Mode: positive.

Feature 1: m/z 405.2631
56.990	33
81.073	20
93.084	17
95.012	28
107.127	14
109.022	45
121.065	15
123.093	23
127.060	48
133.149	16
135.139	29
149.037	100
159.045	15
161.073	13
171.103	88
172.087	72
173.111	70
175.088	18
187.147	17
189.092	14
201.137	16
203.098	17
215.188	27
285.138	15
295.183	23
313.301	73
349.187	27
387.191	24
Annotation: Unknown. Eluted at 993 s.

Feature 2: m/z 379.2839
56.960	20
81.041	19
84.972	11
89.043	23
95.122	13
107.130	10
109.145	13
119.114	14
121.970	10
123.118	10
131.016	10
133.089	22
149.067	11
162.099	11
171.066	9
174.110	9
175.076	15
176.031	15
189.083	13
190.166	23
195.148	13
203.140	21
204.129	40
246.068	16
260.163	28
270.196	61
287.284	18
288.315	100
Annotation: The ion is C23H39O4+. A better scan would help confirm this. Much of the strong signal is not assigned to this ion. Eluted at 993 s.

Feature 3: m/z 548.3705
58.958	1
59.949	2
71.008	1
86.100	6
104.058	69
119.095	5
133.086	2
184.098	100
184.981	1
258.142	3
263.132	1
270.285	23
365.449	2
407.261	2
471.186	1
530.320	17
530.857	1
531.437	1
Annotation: Best ion formula, uncertain: C28H55NO7P+. A better scan would help confirm this. Eluted at 992 s.

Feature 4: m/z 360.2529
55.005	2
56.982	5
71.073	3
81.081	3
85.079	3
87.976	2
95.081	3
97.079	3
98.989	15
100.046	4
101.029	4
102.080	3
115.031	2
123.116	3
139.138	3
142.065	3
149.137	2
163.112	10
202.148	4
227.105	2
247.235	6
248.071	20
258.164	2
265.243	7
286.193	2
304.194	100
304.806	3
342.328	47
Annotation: Best ion formula, uncertain: C22H34NO3+. Much of the strong signal is not assigned to this ion. Eluted at 993 s.

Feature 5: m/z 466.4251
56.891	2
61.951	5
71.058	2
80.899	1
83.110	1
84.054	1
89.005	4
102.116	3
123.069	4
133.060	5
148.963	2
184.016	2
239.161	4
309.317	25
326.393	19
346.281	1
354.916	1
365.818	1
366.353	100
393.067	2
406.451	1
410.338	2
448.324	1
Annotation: Best ion formula, uncertain: C29H56NO3+. A better scan would help confirm this. Eluted at 994 s.

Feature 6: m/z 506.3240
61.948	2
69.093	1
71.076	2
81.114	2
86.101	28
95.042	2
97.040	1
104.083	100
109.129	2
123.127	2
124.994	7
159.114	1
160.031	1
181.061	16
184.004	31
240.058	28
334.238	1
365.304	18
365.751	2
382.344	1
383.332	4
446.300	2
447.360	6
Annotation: Best ion formula, uncertain: C25H49NO7P+. Estimated probability 0.68. Eluted at 994 s.
Fragment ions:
- 181.061 = C6H14O4P+
- 365.304 = C23H41O3+ (C2H8NO4P lost)

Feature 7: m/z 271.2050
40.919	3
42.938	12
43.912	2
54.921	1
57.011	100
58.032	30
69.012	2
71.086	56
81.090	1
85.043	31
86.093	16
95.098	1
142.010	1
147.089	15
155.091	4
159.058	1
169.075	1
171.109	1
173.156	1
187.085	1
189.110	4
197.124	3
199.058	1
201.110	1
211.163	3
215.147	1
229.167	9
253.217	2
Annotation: Best ion formula, uncertain: C19H27O+. A better scan would help confirm this. Much of the strong signal is not assigned to this ion. Eluted at 993 s.

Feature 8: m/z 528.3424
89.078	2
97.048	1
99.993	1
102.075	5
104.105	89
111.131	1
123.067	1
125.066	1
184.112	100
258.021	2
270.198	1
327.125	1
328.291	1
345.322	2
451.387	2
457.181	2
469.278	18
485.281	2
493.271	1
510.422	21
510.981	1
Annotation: The ion is C26H52NNaO6P+. This ion alone may not settle the call. Eluted at 996 s.

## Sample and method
Organism: Homo sapiens
Instrument: Orbitrap Eclipse
Preparation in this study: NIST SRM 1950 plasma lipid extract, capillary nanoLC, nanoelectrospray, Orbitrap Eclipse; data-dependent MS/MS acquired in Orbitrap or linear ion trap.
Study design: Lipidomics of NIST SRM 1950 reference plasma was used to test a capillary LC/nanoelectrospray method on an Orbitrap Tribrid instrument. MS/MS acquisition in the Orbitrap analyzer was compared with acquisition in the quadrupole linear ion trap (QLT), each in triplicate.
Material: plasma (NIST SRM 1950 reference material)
Method: MS/MS in quadrupole linear ion trap
Title: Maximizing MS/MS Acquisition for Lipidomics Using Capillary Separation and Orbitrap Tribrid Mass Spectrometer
